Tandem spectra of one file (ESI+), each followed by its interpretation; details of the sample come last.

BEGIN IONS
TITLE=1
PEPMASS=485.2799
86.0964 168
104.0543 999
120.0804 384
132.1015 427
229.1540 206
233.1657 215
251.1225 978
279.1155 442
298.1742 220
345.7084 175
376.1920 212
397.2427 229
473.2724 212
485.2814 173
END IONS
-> Fragments with one fitting formula: 86.0964 C5H12N+. Often a marker: 86.0964 (leucine or isoleucine immonium); isomers are possible. Formula: undetermined. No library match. Observed at 229 s.

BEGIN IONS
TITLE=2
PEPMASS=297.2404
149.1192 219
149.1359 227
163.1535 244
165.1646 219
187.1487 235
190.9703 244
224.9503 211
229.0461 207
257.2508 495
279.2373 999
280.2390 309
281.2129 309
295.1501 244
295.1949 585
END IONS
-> Ion formula C18H33O3+; adduct and structure open. This scan alone may not settle the call. Much of the strong signal is not assigned to this ion. Observed at 314 s.

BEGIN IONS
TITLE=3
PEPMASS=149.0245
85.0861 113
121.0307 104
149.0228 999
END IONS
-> Ion formula C8H5O3+; adduct and structure open. May be an in-source fragment. Observed at 380 s.

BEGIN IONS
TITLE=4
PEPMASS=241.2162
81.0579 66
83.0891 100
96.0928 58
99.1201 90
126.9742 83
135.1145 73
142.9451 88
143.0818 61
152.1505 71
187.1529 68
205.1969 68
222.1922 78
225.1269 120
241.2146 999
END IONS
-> Tentative composition C15H29O2+. Observed at 427 s.

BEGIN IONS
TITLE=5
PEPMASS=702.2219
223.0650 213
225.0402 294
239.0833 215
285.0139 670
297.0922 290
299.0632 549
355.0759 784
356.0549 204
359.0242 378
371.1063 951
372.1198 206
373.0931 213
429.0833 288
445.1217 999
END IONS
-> Reads as siloxane background ion. This scan alone may not settle the call. (p = 0.93). Observed at 522 s.

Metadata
Sample origin: Staphylococcus capitis
Acquired on: maXis
Material: bacterial culture supernatant extract
Setting: healthy human skin isolate
Extract: methanol
Medium: Tryptic Soy Broth
Study: Staphylococcus healthy skin isolates
